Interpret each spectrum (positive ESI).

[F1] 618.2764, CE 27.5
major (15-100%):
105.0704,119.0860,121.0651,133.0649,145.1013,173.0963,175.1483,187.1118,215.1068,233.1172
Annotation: Formula candidates: C28H44NO14+ (89% of fragment height). The first would be C28H40O14 as [M+NH4]+. If C28H44NO14+: assigned ions: 233.1172 C14H17O3+, 215.1068 C14H15O2+, 187.1118 C13H15O+, 175.1483 C13H19+, 173.0963 C12H13O+, 145.1013 C11H13+, 133.0649 C9H9O+, 121.0651 C8H9O+, 119.0860 C9H11+, 105.0704 C8H9+.

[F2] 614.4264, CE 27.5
major (15-100%):
67.0550 [C5H7+],79.0549 [C6H7+],81.0342 [C5H5O+],81.0706 [C6H9+],91.0548 [C7H7+],93.0704 [C7H9+],105.0702 [C8H9+],211.1327 [C12H19O3+],285.1692 [C15H25O5+],479.3005
Annotation: Best ion formula, uncertain: C33H60NO9+. Confidence 0.81.

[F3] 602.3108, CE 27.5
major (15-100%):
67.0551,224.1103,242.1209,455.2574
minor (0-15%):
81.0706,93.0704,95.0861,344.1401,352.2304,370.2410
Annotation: Small ions: 95.0861 C7H11+, 93.0704 C7H9+.

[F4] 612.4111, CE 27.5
major (15-100%):
67.0551 [C5H7+],79.0550 [C6H7+],81.0342 [C5H5O+],81.0706 [C6H9+],91.0547 [C7H7+],93.0705 [C7H9+],105.0704 [C8H9+],193.1222 [C12H17O2+],211.1330 [C12H19O3+],479.3015 [C27H43O7+ (C6H15NO2 lost)]
Annotation: Best ion formula, uncertain: C33H58NO9+. Confidence 0.63.

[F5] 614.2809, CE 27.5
major (15-100%):
85.0291 [C4H5O2+],121.0650 [C8H9O+],179.1067 [C11H15O2+],273.1484 [C17H21O3+]
minor (0-15%):
69.0343 [C4H5O+],93.0704 [C7H9+],97.0289 [C5H5O2+],97.0654 [C6H9O+],127.0392 [C6H7O3+],145.0496 [C6H9O4+]
Annotation: Best ion formula, uncertain: C29H44NO13+. Confidence 0.84.

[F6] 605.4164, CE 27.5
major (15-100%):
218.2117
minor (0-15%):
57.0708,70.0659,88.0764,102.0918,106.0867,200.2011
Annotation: Formula candidates: C34H57N2O7+ (62% of fragment height). If C34H57N2O7+: peaks explained: 218.2117 C12H28NO2+, 106.0867 C4H12NO2+, 88.0764 C4H10NO+, 70.0659 C4H8N+.

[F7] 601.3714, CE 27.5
major (15-100%):
601.3699 [C33H54NaO8+ precursor]
minor (0-15%):
67.0550 [C5H7+],79.0550 [C6H7+],81.0704 [C6H9+],89.0603,91.0548 [C7H7+],105.0706 [C8H9+],121.1017 [C9H13+],317.2086 [C18H30NaO3+],373.2362
Annotation: Best ion formula, uncertain: C33H54NaO8+.

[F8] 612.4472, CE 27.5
major (15-100%):
67.0551 [C5H7+],79.0550 [C6H7+],81.0342 [C5H5O+],81.0706 [C6H9+],91.0548 [C7H7+],93.0705 [C7H9+],95.0861 [C7H11+],267.1592 [C15H23O4+],335.2582 [C21H35O3+],527.3737 [C33H51O5+ (CH11NO3 lost)]
Annotation: Ion C34H62NO8+, likely [M+NH4]+ of C34H58O8; structure open. Confidence 0.81.

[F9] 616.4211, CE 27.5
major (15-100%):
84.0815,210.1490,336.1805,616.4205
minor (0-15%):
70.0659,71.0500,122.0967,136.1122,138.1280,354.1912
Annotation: Small ions: 138.1280 C9H16N+, 136.1122 C9H14N+, 122.0967 C8H12N+.

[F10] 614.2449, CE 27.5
major (15-100%):
107.0496 [C7H7O+],167.0704 [C9H11O3+],181.0496 [C9H9O4+],233.0810 [C13H13O4+],235.0966 [C13H15O4+],251.0914 [C13H15O5+],417.1546 [C22H25O8+ (C6H15NO6 lost)]
minor (0-15%):
79.0549 [C6H7+],263.0919 [C14H15O5+],435.1644 [C22H27O9+ (C6H13NO5 lost)]
Annotation: [M+NH4]+ of C28H36O14; a weak lead is COc1cc(C(=O)C2COC(c3cc(OC)c(OC4OC(CO)C(O)C(O)C4O)c(OC)c3)C2CO)cc(OC)c1O or something close to it. Likely class: Lignan glycosides. Confidence 0.51.

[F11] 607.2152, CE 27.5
major (15-100%):
607.2148 [C31H36NaO11+ precursor]
minor (0-15%):
70.0360,174.0984,361.1044 [C20H18NaO5+],377.1000 [C20H18NaO6+],380.1228 [C20H21NaO6+•],392.1219 [C21H21NaO6+•],395.1107 [C20H20NaO7+],410.1332 [C21H23NaO7+•],577.2049 [C30H34NaO10+ (CH2O lost)]
Annotation: Ion C31H36NaO11+, likely [M+Na]+ of C31H36O11; structure open. Likely class: Furanoid lignans. Confidence 0.83.
Possible structures for C31H36O11 [M+Na]+ (probability): buddlenol B, COc1cc(C(O)C(CO)Oc2c(OC)cc(C3Oc4c(OC)cc(C=CCO)cc4C3CO)cc2OC)ccc1O, p=14%; Hedyotol C, COc1cc(C(O)C(CO)Oc2c(OC)cc(C3OCC4C(c5ccc(O)c(OC)c5)OCC34)cc2OC)ccc1O, p=11%; Ficusesquilignan A, COc1cc(C(O)C(CO)Oc2ccc(C3OCC4C(c5cc(OC)c(O)c(OC)c5)OCC34)cc2OC)ccc1O, p=7%; COc1cc(C(O)C(OC)Oc2c(OC)cc(C3OCC4C(c5ccc(O)c(OC)c5)OCC34)cc2OC)ccc1O, p=4%; COc1cc(C2OCC3C(c4cc(OC)c(OC(CO)C(O)c5cccc(O)c5OC)c(OC)c4)OCC23)ccc1O, p=3%; none of these, p=61%

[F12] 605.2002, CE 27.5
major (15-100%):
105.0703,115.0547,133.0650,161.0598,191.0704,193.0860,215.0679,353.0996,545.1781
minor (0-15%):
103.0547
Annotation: Mass differences fit C2H4O2 to 545.1781. Small ions: 115.0547 C9H7+, 105.0703 C8H9+, 103.0547 C8H7+. Formula candidates: C31H34NaO11+ (94% of fragment height).

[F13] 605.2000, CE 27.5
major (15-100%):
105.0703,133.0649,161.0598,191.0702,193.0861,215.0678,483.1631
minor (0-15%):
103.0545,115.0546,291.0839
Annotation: Small ions: 115.0546 C9H7+, 105.0703 C8H9+, 103.0545 C8H7+. Formula candidates: C31H34NaO11+ (94% of fragment height).

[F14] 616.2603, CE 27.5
major (15-100%):
137.0598 [C8H9O2+],165.0912 [C10H13O2+],275.1277 [C16H19O4+]
minor (0-15%):
81.0706 [C6H9+],85.0291 [C4H5O2+],105.0703 [C8H9+],109.0652 [C7H9O+],123.0443 [C7H7O2+],151.0755 [C9H11O2+],287.1276 [C17H19O4+]
Annotation: [M+NH4]+ of C28H38O14; a weak lead is COc1cc(CCc2cc(OC3OC(CO)C(O)C(O)C3O)cc(OC3OC(CO)C(O)C(O)C3O)c2)cc(OC)c1 or something close to it. Likely class: Stilbenes. Confidence 0.52.
Possible structures for C28H38O14 [M+NH4]+ (probability): COc1cc(CCc2cc(OC3OC(CO)C(O)C(O)C3O)cc(OC3OC(CO)C(O)C(O)C3O)c2)cc(OC)c1, p=14%; none of these, p=86%

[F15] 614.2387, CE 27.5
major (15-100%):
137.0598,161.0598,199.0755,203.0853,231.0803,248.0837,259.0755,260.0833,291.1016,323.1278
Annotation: Formula candidates: C35H36NO9+ (97% of fragment height). If C35H36NO9+: assigned ions: 323.1278 C20H19O4+, 291.1016 C19H15O3+, 259.0755 C18H11O2+, 231.0803 C17H11O+, 203.0853 C16H11+, 199.0755 C13H11O2+, 161.0598 C10H9O2+, 137.0598 C8H9O2+.

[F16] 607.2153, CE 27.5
major (15-100%):
607.2146 [C31H36NaO11+ precursor]
minor (0-15%):
100.1126,164.9399,180.9796,237.0090,326.6932,370.6845,395.1100 [C20H20NaO7+],410.1337 [C21H23NaO7+•],411.1407 [C21H24NaO7+ (C10H12O4 lost)]
Annotation: Ion C31H36NaO11+, likely [M+Na]+ of C31H36O11; structure open. Likely class: Furanoid lignans. Confidence 0.93.
Possible structures for C31H36O11 [M+Na]+ (probability): buddlenol B, COc1cc(C(O)C(CO)Oc2c(OC)cc(C3Oc4c(OC)cc(C=CCO)cc4C3CO)cc2OC)ccc1O, p=25%; Hedyotol C, COc1cc(C(O)C(CO)Oc2c(OC)cc(C3OCC4C(c5ccc(O)c(OC)c5)OCC34)cc2OC)ccc1O, p=23%; none of these, p=52%

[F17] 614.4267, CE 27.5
major (15-100%):
55.0551 [C4H7+],67.0551 [C5H7+],79.0549 [C6H7+],81.0706 [C6H9+],89.0603,93.0704 [C7H9+],95.0861 [C7H11+],109.1015 [C8H13+],133.0861,335.2581 [C21H35O3+]
Annotation: Best ion formula, uncertain: C33H60NO9+. Confidence 0.59.

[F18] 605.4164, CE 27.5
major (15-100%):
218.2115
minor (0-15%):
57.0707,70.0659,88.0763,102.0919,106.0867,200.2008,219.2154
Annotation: Formula candidates: C34H57N2O7+ (74% of fragment height). If C34H57N2O7+: peaks explained: 218.2115 C12H28NO2+, 200.2008 C12H26NO+, 106.0867 C4H12NO2+, 88.0763 C4H10NO+, 70.0659 C4H8N+.

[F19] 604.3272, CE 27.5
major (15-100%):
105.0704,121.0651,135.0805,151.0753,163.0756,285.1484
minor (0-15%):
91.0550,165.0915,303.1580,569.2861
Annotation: Small ions: 165.0915 C10H13O2+, 135.0805 C9H11O+, 121.0651 C8H9O+, 105.0704 C8H9+.

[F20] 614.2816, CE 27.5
major (15-100%):
80.0502 [C5H6N+],95.0497 [C6H7O+],138.0914 [C8H12NO+],156.1021 [C8H14NO2+],166.0863 [C9H12NO2+],184.0970 [C9H14NO3+],434.2183 [C23H32NO7+ (C6H12O6 lost)],452.2279 [C23H34NO8+ (C6H10O5 lost)]
minor (0-15%):
148.0758 [C9H10NO+],251.1279 [C14H19O4+]
Annotation: Ion C29H44NO13+, likely [M+H]+ of C29H43NO13; structure open. Confidence 0.85.

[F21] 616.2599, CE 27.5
major (15-100%):
106.0417 [C7H6O+•],121.0651 [C8H9O+],149.0598 [C9H9O2+],161.0598 [C10H9O2+],177.0548 [C10H9O3+],181.0860 [C10H13O3+],191.0704 [C11H11O3+],193.0860 [C11H13O3+],209.0809 [C11H13O4+]
minor (0-15%):
105.0703 [C8H9+]
Annotation: [M+NH4]+ of C28H38O14; a weak lead is COc1cc(C=CCO)cc(OC)c1OC(CO)C(O)c1cc(OC)c(OC2OC(CO)C(O)C(O)C2O)c(OC)c1 or something close to it. Confidence 0.52.

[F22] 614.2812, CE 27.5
major (15-100%):
85.0290 [C4H5O2+],91.0548 [C7H7+],105.0703 [C8H9+],121.0651 [C8H9O+],225.1274 [C16H17O+],237.1274 [C17H17O+],243.1380 [C16H19O2+],255.1380 [C17H19O2+],273.1487 [C17H21O3+],336.1208 [C17H20O7+•]
Annotation: Best ion formula, uncertain: C29H44NO13+. Confidence 0.58.

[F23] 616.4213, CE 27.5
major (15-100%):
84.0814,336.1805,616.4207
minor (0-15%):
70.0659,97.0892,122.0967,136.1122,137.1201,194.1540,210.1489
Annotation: Small ions: 136.1122 C9H14N+, 122.0967 C8H12N+.

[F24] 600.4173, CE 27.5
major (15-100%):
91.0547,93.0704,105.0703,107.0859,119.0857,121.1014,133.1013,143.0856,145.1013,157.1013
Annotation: Small ions: 157.1013 C12H13+, 145.1013 C11H13+, 143.0856 C11H11+, 133.1013 C10H13+, 121.1014 C9H13+, 119.0857 C9H11+, 107.0859 C8H11+, 105.0703 C8H9+, 93.0704 C7H9+, 91.0547 C7H7+. Often a marker: 91.0547 (benzyl or tropylium); isomers are possible. Formula candidates: C36H59NO4P+ (96% of fragment height).

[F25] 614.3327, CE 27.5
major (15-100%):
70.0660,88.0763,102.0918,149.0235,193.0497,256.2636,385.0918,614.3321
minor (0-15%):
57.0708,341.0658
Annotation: Formula candidates: C34H48NO9+ (76% of fragment height). If C34H48NO9+: assigned ions: 385.0918 C20H17O8+, 341.0658 C18H13O7+, 256.2636 C16H34NO+, 193.0497 C10H9O4+, 149.0235 C8H5O3+, 57.0708 C4H9+.

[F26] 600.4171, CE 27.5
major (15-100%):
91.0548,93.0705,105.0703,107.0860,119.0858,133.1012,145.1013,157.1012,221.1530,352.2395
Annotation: Small ions: 157.1012 C12H13+, 145.1013 C11H13+, 133.1012 C10H13+, 119.0858 C9H11+, 107.0860 C8H11+, 105.0703 C8H9+, 93.0705 C7H9+, 91.0548 C7H7+. Often a marker: 91.0548 (benzyl or tropylium); isomers are possible. Formula candidates: C36H59NO4P+ (96% of fragment height).

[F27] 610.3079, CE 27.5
major (15-100%):
69.0343 [C4H5O+],81.0706 [C6H9+],85.0291 [C4H5O2+],95.0861 [C7H11+],97.0290 [C5H5O2+],115.0393 [C5H7O3+],127.0392 [C6H7O3+],133.0497 [C5H9O4+],145.0496 [C6H9O4+],277.0919 [C11H17O8+]
Annotation: Best ion formula, uncertain: C27H48NO14+. Confidence 0.58.

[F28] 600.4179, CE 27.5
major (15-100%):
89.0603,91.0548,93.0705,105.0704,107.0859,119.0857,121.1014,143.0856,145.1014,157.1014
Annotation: Small ions: 157.1014 C12H13+, 145.1014 C11H13+, 143.0856 C11H11+, 121.1014 C9H13+, 119.0857 C9H11+, 107.0859 C8H11+, 105.0704 C8H9+, 93.0705 C7H9+, 91.0548 C7H7+, 89.0603 C4H9O2+. Often a marker: 91.0548 (benzyl or tropylium), 89.0603 (polyethylene glycol unit); isomers are possible.

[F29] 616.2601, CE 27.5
major (15-100%):
137.0598 [C8H9O2+],165.0912 [C10H13O2+],275.1278 [C16H19O4+]
minor (0-15%):
85.0291 [C4H5O2+],91.0548 [C7H7+],105.0703 [C8H9+],119.0494 [C8H7O+],123.0443 [C7H7O2+],135.0806 [C9H11O+],151.0755 [C9H11O2+]
Annotation: [M+NH4]+ of C28H38O14; a weak lead is COc1cc(CCc2cc(OC3OC(CO)C(O)C(O)C3O)cc(OC3OC(CO)C(O)C(O)C3O)c2)cc(OC)c1 or something close to it. Likely class: Stilbenes. Confidence 0.52.
Possible structures for C28H38O14 [M+NH4]+ (probability): COc1cc(CCc2cc(OC3OC(CO)C(O)C(O)C3O)cc(OC3OC(CO)C(O)C(O)C3O)c2)cc(OC)c1, p=14%; none of these, p=86%

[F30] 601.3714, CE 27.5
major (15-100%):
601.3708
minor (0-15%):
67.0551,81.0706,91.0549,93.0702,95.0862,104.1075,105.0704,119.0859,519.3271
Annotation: Small ions: 119.0859 C9H11+, 105.0704 C8H9+, 104.1075 C5H14NO+, 95.0862 C7H11+, 93.0702 C7H9+. Often a marker: 104.1075 (choline); isomers are possible.

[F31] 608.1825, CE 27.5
major (15-100%):
85.0291 [C4H5O2+],115.0393 [C5H7O3+],127.0393 [C6H7O3+],145.0497 [C6H9O4+],181.0496 [C9H9O4+]
minor (0-15%):
69.0343 [C4H5O+],81.0342 [C5H5O+],87.0447 [C4H7O2+],97.0289 [C5H5O2+],133.0497 [C5H9O4+]
Annotation: Ion C24H34NO17+, likely [M+NH4]+ of C24H30O17; structure open. Confidence 0.84.

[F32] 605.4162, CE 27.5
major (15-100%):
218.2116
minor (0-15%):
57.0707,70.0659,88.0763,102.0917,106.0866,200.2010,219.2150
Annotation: Formula candidates: C34H57N2O7+ (73% of fragment height). If C34H57N2O7+: fragment formulas: 218.2116 C12H28NO2+, 200.2010 C12H26NO+, 106.0866 C4H12NO2+, 88.0763 C4H10NO+, 70.0659 C4H8N+.

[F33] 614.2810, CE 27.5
major (15-100%):
80.0502 [C5H6N+],95.0497 [C6H7O+],138.0914 [C8H12NO+],156.1020 [C8H14NO2+],166.0863 [C9H12NO2+],184.0970 [C9H14NO3+],434.2176 [C23H32NO7+ (C6H12O6 lost)],452.2280 [C23H34NO8+ (C6H10O5 lost)]
minor (0-15%):
148.0756 [C9H10NO+],251.1282 [C14H19O4+]
Annotation: Ion C29H44NO13+, likely [M+H]+ of C29H43NO13; structure open. Confidence 0.85.

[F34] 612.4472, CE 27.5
major (15-100%):
67.0551 [C5H7+],79.0550 [C6H7+],81.0342 [C5H5O+],81.0706 [C6H9+],93.0704 [C7H9+],95.0861 [C7H11+],267.1592 [C15H23O4+],335.2580 [C21H35O3+],527.3734 [C33H51O5+ (CH11NO3 lost)],545.3842 [C33H53O6+ (CH9NO2 lost)]
Annotation: Ion C34H62NO8+, likely [M+NH4]+ of C34H58O8; structure open. Confidence 0.81.

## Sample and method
Organism listed for the study: Stemona japonica
MS platform: Q Exactive
Dataset: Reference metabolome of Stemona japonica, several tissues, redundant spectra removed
